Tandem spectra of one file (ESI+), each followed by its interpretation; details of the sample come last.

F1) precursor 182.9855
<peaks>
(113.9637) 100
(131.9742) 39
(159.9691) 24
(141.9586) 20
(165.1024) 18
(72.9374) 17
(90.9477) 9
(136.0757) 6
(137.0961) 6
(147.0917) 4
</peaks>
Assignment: Likely inorganic or metal-containing ion. Retention 0.8 min.

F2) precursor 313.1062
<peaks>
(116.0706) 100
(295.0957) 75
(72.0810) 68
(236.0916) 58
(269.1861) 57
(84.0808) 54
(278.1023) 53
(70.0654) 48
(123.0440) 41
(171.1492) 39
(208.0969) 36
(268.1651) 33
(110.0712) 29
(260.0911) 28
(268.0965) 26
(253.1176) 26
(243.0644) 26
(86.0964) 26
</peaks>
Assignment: Losses from the precursor: H2O to 295.0957. Small ions: 116.0706 C5H10NO2+, 110.0712 C5H8N3+, 86.0964 C5H12N+, 84.0808 C5H10N+, 72.0810 C4H10N+, 70.0654 C4H8N+. Often a marker: 110.0712 (histidine immonium), 86.0964 (leucine or isoleucine immonium), 84.0808 (lysine or pipecolate immonium); isomers are possible. Retention 1.0 min.

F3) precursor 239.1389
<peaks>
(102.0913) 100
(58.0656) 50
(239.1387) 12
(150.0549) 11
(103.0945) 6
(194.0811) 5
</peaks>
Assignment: Ion C12H19N2O3+, likely [M+H]+ of C12H18N2O3; structure open. Retention 0.5 min.
Structure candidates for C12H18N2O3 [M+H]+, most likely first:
1-(1,3-benzodioxol-5-ylamino)-3-(dimethylamino)propan-2-ol, CN(C)CC(O)CNc1ccc2c(c1)OCO2: 0.18
none of these: 0.82
Peak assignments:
239.1387: precursor
194.0811: C10H12NO3+ (C2H7N lost)
150.0549: C8H8NO2+ (C4H11NO lost)
102.0913: C5H12NO+ (C7H7NO2 lost)
58.0656: C3H8N+ (C9H11NO3 lost)

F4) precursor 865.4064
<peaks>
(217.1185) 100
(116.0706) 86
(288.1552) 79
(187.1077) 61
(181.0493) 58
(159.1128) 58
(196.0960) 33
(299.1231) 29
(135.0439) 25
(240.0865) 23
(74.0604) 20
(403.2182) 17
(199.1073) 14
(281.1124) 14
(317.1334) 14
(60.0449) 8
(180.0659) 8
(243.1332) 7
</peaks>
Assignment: Small ions: 116.0706 C5H10NO2+, 74.0604 C3H8NO+, 60.0449 C2H6NO+. Retention 1.1 min.

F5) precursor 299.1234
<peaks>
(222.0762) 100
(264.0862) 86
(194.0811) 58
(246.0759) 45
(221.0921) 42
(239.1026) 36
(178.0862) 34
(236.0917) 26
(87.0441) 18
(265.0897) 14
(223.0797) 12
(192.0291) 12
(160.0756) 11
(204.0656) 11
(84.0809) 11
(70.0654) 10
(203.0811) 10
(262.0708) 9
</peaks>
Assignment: Tentative composition C13H19N2O6+. This scan alone may not settle the call. Retention 0.8 min.
Peak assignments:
264.0862: C13H14NO5+ (H2O + NH3 lost)
246.0759: C13H12NO4+ (2 H2O + NH3 lost)
239.1026: C11H15N2O4+ (C2H4O2 lost)
236.0917: C12H14NO4+ (CH5NO2 lost)
222.0762: C11H12NO4+ (C2H7NO2 lost)
221.0921: C11H13N2O3+ (C2H6O3 lost)
204.0656: C11H10NO3+ (C2H9NO3 lost)
203.0811: C11H11N2O2+ (C2H8O4 lost)
194.0811: C10H12NO3+ (C3H7NO3 lost)
178.0862: C10H12NO2+ (C3H7NO4 lost)
160.0756: C10H10NO+ (C3H9NO5 lost)
87.0441: C4H7O2+
84.0809: C5H10N+
70.0654: C4H8N+

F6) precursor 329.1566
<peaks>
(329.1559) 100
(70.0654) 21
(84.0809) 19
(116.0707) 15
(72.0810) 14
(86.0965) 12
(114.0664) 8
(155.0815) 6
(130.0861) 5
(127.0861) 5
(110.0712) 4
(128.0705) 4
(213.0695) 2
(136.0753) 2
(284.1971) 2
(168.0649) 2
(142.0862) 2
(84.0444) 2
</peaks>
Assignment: Candidate ion formulas, none certain: C12H21N6O5+ (score 0.80, explains 88%). Top candidate: [M+H]+ of C12H20N6O5. If C12H21N6O5+: fragments: 168.0649 C8H10NO3+, 155.0815 C7H11N2O2+, 142.0862 C7H12NO2+, 136.0753 C8H10NO+, 130.0861 C6H12NO2+, 128.0705 C6H10NO2+, 127.0861 C6H11N2O+, 116.0707 C5H10NO2+, 114.0664 C4H8N3O+, 110.0712 C5H8N3+, 86.0965 C5H12N+, 84.0809 C5H10N+, 84.0444 C4H6NO+, 72.0810 C4H10N+, 70.0654 C4H8N+. Retention 0.8 min.

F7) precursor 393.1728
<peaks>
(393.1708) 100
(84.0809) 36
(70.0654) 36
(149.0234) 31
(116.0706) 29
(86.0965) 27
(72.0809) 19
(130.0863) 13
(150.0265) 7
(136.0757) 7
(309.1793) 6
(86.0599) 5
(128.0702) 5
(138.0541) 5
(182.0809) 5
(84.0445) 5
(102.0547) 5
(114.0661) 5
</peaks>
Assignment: Small ions: 116.0706 C5H10NO2+, 114.0661 C4H8N3O+, 102.0547 C4H8NO2+, 86.0965 C5H12N+, 86.0599 C4H8NO+, 84.0809 C5H10N+, 84.0445 C4H6NO+, 72.0809 C4H10N+, 70.0654 C4H8N+. Often a marker: 86.0965 (leucine or isoleucine immonium), 84.0809 (lysine or pipecolate immonium), 70.0654 (proline immonium); isomers are possible. Retention 1.0 min.

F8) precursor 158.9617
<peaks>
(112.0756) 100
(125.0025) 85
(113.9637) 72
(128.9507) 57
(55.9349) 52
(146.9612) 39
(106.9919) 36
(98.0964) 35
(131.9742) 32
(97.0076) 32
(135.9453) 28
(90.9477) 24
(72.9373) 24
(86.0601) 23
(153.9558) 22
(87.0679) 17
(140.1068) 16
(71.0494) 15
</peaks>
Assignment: Likely inorganic or metal-containing ion. Retention 0.8 min.

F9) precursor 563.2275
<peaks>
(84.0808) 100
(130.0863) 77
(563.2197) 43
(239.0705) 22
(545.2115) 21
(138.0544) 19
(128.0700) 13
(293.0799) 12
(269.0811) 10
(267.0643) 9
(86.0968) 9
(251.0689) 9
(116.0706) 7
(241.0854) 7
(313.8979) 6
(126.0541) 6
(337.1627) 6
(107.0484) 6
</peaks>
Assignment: Candidate ion formulas, none certain: C20H39N2O16+ (score 0.12, explains 90%). Small ions: 116.0706 C5H10NO2+, 86.0968 C5H12N+, 84.0808 C5H10N+. Often a marker: 84.0808 (lysine or pipecolate immonium); isomers are possible. Retention 1.0 min.

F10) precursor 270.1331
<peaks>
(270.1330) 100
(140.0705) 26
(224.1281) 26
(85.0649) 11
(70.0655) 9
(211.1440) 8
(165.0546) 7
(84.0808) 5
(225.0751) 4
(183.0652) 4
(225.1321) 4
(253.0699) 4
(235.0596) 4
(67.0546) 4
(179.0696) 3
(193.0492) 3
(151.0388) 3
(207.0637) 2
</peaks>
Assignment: Tentative composition C13H20NO5+. This scan alone may not settle the call. Retention 0.9 min.
Peak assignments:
270.1330: precursor
225.0751: C11H13O5+ (C2H7N lost)
224.1281: C12H18NO3+ (CH2O2 lost)
193.0492: C10H9O4+ (C3H11NO lost)
183.0652: C9H11O4+ (C4H9NO lost)
179.0696: C10H11O3+ (C3H9NO2 lost)
165.0546: C9H9O3+ (C4H11NO2 lost)
151.0388: C8H7O3+ (C5H13NO2 lost)
140.0705: C7H10NO2+ (C6H10O3 lost)
85.0649: C5H9O+ (C8H11NO4 lost)
84.0808: C5H10N+ (C8H10O5 lost)
70.0655: C4H8N+
67.0546: C5H7+

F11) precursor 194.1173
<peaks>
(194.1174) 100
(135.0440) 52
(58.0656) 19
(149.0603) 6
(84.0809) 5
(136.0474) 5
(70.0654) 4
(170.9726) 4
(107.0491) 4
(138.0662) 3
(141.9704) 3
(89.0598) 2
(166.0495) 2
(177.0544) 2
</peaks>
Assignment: [M]+ of C11H16NO2; best candidate, uncertain: (4-carboxyphenyl)methyl-trimethylazanium, C[N+](C)(C)Cc1ccc(C(=O)O)cc1. Retention 1.0 min.
Structure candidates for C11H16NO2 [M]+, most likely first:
(4-carboxyphenyl)methyl-trimethylazanium, C[N+](C)(C)Cc1ccc(C(=O)O)cc1: 0.52
(3-carboxyphenyl)methyl-trimethylazanium, C[N+](C)(C)Cc1cccc(C(=O)O)c1: 0.06
none of these: 0.42
Peak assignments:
194.1174: precursor
149.0603: C9H9O2+ (C2H7N lost)
135.0440: C8H7O2+ (C3H9N lost)
107.0491: C7H7O+ (C4H9NO lost)
84.0809: C5H10N+ (C6H6O2 lost)
70.0654: C4H8N+ (C7H8O2 lost)
58.0656: C3H8N+ (C8H8O2 lost)

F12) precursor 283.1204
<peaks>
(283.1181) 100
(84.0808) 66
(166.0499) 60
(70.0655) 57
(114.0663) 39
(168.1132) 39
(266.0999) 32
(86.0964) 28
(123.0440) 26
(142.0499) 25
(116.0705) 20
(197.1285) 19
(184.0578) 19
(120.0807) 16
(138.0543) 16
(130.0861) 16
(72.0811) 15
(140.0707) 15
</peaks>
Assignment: Candidate ion formulas, none certain: C14H20ClN2O2+ (score 0.12, explains 66%). Small ions: 140.0707 C7H10NO2+, 120.0807 C8H10N+, 116.0705 C5H10NO2+, 86.0964 C5H12N+, 84.0808 C5H10N+, 72.0811 C4H10N+, 70.0655 C4H8N+. Often a marker: 120.0807 (phenylalanine immonium), 86.0964 (leucine or isoleucine immonium), 84.0808 (lysine or pipecolate immonium); isomers are possible. Retention 1.0 min.

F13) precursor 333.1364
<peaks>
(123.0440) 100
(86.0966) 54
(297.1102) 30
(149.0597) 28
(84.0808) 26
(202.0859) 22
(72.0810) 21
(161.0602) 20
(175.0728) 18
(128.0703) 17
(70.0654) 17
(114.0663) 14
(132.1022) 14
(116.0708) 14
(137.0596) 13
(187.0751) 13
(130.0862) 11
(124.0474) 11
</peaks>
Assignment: Small ions: 132.1022 C6H14NO2+, 116.0708 C5H10NO2+, 86.0966 C5H12N+, 84.0808 C5H10N+, 72.0810 C4H10N+, 70.0654 C4H8N+. Often a marker: 86.0966 (leucine or isoleucine immonium), 84.0808 (lysine or pipecolate immonium), 70.0654 (proline immonium); isomers are possible. Retention 0.9 min.

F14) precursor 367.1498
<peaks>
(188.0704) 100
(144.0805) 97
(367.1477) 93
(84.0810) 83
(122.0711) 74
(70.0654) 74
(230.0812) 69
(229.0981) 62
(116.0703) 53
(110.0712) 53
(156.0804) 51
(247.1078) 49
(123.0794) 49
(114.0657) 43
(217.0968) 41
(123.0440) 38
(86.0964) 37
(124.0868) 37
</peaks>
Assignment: [M+H]+ of C17H22N2O7; a weak lead is 1-beta-D-Glucopyranosyl-L-tryptophan, NC(Cc1cn(C2OC(CO)C(O)C(O)C2O)c2ccccc12)C(=O)O or something close to it. Retention 1.0 min.
Structure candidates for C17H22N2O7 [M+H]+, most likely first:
1-beta-D-Glucopyranosyl-L-tryptophan, NC(Cc1cn(C2OC(CO)C(O)C(O)C2O)c2ccccc12)C(=O)O: 0.21
Tryptophan 2-C-mannoside, NC(Cc1c(C2OC(CO)C(O)C(O)C2O)[nH]c2ccccc12)C(=O)O: 0.07
none of these: 0.72
Peak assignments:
367.1477: precursor
247.1078: C13H15N2O3+ (C4H8O4 lost)
230.0812: C13H12NO3+ (C4H11NO4 lost)
229.0981: C13H13N2O2+ (C4H10O5 lost)
217.0968: C12H13N2O2+ (C5H10O5 lost)
188.0704: C11H10NO2+ (C6H13NO5 lost)
156.0804: C11H10N+
144.0805: C10H10N+
123.0440: C7H7O2+
116.0703: C5H10NO2+
86.0964: C5H12N+
84.0810: C5H10N+
70.0654: C4H8N+

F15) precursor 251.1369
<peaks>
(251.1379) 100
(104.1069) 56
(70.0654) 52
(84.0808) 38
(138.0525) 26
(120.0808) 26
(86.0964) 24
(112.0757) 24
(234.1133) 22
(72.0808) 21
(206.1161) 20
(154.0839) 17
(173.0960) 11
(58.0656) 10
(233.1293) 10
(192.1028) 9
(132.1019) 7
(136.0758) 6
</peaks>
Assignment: Ion C11H20N2NaO3+, likely [M+Na]+ of C11H20N2O3; structure open. This scan alone may not settle the call. Retention 0.9 min.
Peak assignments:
251.1379: precursor
206.1161: C10H17NNaO2+ (CH3NO lost)
192.1028: C11H14NO2+ (H6NNaO lost)
154.0839: C6H13NNaO2+ (C5H7NO lost)
138.0525: C5H9NNaO2+ (C6H11NO lost)
136.0758: C8H10NO+ (C3H10NNaO2 lost)
132.1019: C6H14NO2+ (C5H6NNaO lost)
120.0808: C8H10N+ (C3H10NNaO3 lost)
112.0757: C6H10NO+ (C5H10NNaO2 lost)
104.1069: C5H14NO+ (C6H6NNaO2 lost)
86.0964: C5H12N+ (C6H8NNaO3 lost)
84.0808: C5H10N+ (C6H10NNaO3 lost)
72.0808: C4H10N+ (C7H10NNaO3 lost)
70.0654: C4H8N+ (C7H12NNaO3 lost)
58.0656: C3H8N+ (C8H12NNaO3 lost)

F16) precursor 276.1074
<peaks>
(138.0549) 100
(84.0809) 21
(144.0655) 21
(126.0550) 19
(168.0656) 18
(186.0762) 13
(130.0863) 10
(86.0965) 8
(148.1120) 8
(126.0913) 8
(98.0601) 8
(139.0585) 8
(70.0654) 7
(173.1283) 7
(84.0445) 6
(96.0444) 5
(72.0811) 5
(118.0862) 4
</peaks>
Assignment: Composition C11H18NO7+; not identified further. Retention 0.5 min.
Structure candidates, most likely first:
N-Acetylmuramic Acid, CC(=O)NC1C(O)OC(CO)C(O)C1OC(C)C(=O)O as [M+H-H2O]+: 0.28
CC(O)=NC1C2OCC(O2)C(O)C1OC(C)C(=O)O as [M+H]+: 0.25
C=CC(=O)N(C(C)=O)C1C(O)OC(CO)C(O)C1O as [M+H]+: 0.23
none of these: 0.24
Peak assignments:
186.0762: C8H12NO4+ (C3H6O3 lost)
168.0656: C8H10NO3+ (C3H8O4 lost)
144.0655: C6H10NO3+ (C5H8O4 lost)
138.0549: C7H8NO2+ (C4H10O5 lost)
130.0863: C6H12NO2+ (C5H6O5 lost)
126.0913: C7H12NO+ (C4H6O6 lost)
126.0550: C6H8NO2+ (C5H10O5 lost)
118.0862: C5H12NO2+ (C6H6O5 lost)
98.0601: C5H8NO+ (C6H10O6 lost)
96.0444: C5H6NO+ (C6H12O6 lost)
86.0965: C5H12N+ (C6H6O7 lost)
84.0809: C5H10N+ (C6H8O7 lost)
84.0445: C4H6NO+ (C7H12O6 lost)
72.0811: C4H10N+
70.0654: C4H8N+

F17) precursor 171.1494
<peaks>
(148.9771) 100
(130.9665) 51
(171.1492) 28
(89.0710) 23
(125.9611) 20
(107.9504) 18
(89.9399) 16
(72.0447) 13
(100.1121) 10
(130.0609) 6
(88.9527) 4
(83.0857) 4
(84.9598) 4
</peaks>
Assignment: Tentative composition C9H19N2O+. Some main peaks are unassigned, so the spectrum may be mixed. Retention 0.1 min.

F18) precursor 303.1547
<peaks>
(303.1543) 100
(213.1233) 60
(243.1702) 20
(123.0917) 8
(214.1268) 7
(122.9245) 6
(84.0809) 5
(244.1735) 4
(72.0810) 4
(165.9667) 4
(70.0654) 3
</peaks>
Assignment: Tentative composition C13H23N2O6+. This scan alone may not settle the call. Retention 0.3 min.
Peak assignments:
303.1543: precursor
213.1233: C10H17N2O3+ (C3H6O3 lost)
123.0917: C7H11N2+ (C6H12O6 lost)
84.0809: C5H10N+
72.0810: C4H10N+
70.0654: C4H8N+

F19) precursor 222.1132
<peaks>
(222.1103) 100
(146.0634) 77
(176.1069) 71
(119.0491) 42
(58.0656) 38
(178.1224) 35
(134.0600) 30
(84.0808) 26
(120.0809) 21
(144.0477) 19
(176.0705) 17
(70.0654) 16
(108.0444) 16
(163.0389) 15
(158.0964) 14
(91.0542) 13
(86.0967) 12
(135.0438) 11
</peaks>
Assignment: Losses from the precursor: CO2 to 178.1224, CH2O2 to 176.1069, C2H6O to 176.0705, C3H9N to 163.0389. Small ions: 158.0964 C11H12N+, 120.0809 C8H10N+, 91.0542 C7H7+, 86.0967 C5H12N+, 84.0808 C5H10N+, 70.0654 C4H8N+, 58.0656 C3H8N+. Often a marker: 120.0809 (phenylalanine immonium), 91.0542 (benzyl or tropylium), 86.0967 (leucine or isoleucine immonium); isomers are possible. Retention 0.7 min.

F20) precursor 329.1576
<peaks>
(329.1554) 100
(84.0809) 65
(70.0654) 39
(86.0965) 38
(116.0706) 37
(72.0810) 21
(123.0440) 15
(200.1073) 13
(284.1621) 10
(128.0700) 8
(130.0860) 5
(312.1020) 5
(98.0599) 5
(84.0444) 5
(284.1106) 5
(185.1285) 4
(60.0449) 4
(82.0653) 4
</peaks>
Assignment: Small ions: 116.0706 C5H10NO2+, 86.0965 C5H12N+, 84.0809 C5H10N+, 84.0444 C4H6NO+, 82.0653 C5H8N+, 72.0810 C4H10N+, 70.0654 C4H8N+, 60.0449 C2H6NO+. Often a marker: 86.0965 (leucine or isoleucine immonium), 84.0809 (lysine or pipecolate immonium), 70.0654 (proline immonium); isomers are possible. Retention 1.1 min.

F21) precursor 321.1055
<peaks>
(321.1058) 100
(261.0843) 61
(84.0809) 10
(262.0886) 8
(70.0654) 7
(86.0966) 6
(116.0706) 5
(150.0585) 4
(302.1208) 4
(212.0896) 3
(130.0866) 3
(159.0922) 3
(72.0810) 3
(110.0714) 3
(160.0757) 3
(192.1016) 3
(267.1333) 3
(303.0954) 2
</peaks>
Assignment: Tentative composition C13H18N2NaO6+. Another ion of the same compound would help confirm this. Retention 0.7 min.
Peak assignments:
321.1058: precursor
303.0954: C13H16N2NaO5+ (H2O lost)
261.0843: C11H14N2NaO4+ (C2H4O2 lost)
212.0896: C8H15NNaO4+ (C5H3NO2 lost)
192.1016: C11H14NO2+ (C2H4NNaO4 lost)
160.0757: C10H10NO+ (C3H8NNaO5 lost)
159.0922: C10H11N2+ (C3H7NaO6 lost)
130.0866: C6H12NO2+ (C7H6NNaO4 lost)
116.0706: C5H10NO2+
86.0966: C5H12N+
84.0809: C5H10N+
72.0810: C4H10N+
70.0654: C4H8N+

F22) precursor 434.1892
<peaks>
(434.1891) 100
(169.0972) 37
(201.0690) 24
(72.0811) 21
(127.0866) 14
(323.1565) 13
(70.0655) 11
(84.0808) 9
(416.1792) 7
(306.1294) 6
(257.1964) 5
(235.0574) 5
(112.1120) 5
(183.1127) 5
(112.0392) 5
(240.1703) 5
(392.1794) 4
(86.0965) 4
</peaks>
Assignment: Ion C17H32N5O4S2+, likely [M+H]+ of C17H31N5O4S2; structure open. Retention 0.5 min.
Peak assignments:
434.1891: precursor
416.1792: C17H30N5O3S2+ (H2O lost)
392.1794: C15H30N5O3S2+ (C2H2O lost)
323.1565: C12H27N4O2S2+ (C5H5NO2 lost)
306.1294: C12H24N3O2S2+ (C5H8N2O2 lost)
257.1964: C12H25N4O2+ (C5H7NO2S2 lost)
240.1703: C12H22N3O2+ (C5H10N2O2S2 lost)
183.1127: C9H15N2O2+
169.0972: C8H13N2O2+
127.0866: C6H11N2O+
112.1120: C7H14N+
112.0392: C5H6NO2+
86.0965: C5H12N+
84.0808: C5H10N+
72.0811: C4H10N+
70.0655: C4H8N+

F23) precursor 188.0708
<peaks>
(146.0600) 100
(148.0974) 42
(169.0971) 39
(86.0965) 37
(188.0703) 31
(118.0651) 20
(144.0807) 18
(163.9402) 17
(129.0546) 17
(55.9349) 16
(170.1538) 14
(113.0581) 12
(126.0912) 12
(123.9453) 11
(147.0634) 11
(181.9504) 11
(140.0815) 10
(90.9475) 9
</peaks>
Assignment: Composition C11H10NO2+; not identified further. Some main peaks are unassigned, so the spectrum may be mixed. Retention 1.0 min.

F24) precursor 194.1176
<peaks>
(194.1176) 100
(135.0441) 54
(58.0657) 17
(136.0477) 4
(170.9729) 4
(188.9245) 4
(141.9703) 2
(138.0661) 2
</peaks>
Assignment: Ion C11H16NO2+, likely [M+H]+ of C11H15NO2; structure open. This scan alone may not settle the call. Retention 0.1 min.
Structure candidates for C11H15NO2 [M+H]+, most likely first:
Butyl 4-aminobenzoate, CCCCOC(=O)c1ccc(N)cc1: 0.23
1,3-Benzodioxolylbutanamine, CCC(N)Cc1ccc2c(c1)OCO2: 0.03
CNC(C)Cc1cccc(C(=O)O)c1 (in silico): 0.03
none of these: 0.71
Peak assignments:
194.1176: precursor
135.0441: C8H7O2+ (C3H9N lost)
58.0657: C3H8N+ (C8H8O2 lost)

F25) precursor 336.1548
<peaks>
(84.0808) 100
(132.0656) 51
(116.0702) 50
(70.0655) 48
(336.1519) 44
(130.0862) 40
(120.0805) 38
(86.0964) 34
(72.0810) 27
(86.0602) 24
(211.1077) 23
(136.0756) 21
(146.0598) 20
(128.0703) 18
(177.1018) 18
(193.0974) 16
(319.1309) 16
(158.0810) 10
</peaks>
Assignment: Ion C16H22N3O5+, likely [M+H]+ of C16H21N3O5; structure open. Retention 0.8 min.
Structure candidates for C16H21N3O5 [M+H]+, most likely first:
Gly-Tyr-Pro, NCC(=O)NC(Cc1ccc(O)cc1)C(=O)N1CCCC1C(=O)O: 0.14
none of these: 0.86
Peak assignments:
336.1519: precursor
211.1077: C10H15N2O3+ (C6H7NO2 lost)
193.0974: C10H13N2O2+ (C6H9NO3 lost)
177.1018: C10H13N2O+ (C6H9NO4 lost)
158.0810: C7H12NO3+ (C9H10N2O2 lost)
146.0598: C9H8NO+ (C7H14N2O4 lost)
136.0756: C8H10NO+
132.0656: C5H10NO3+
130.0862: C6H12NO2+
128.0703: C6H10NO2+
120.0805: C8H10N+
116.0702: C5H10NO2+
86.0964: C5H12N+
86.0602: C4H8NO+
84.0808: C5H10N+
72.0810: C4H10N+
70.0655: C4H8N+

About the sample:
Species: Mus musculus
Acquired on: Q Exactive
Preparation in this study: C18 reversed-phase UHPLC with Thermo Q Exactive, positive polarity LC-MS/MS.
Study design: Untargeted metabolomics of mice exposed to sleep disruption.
Treatment: sleep disruption (group not specified)
Method: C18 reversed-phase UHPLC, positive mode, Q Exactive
Strain: C57BL/6N
Data set: ONR MouseStudy
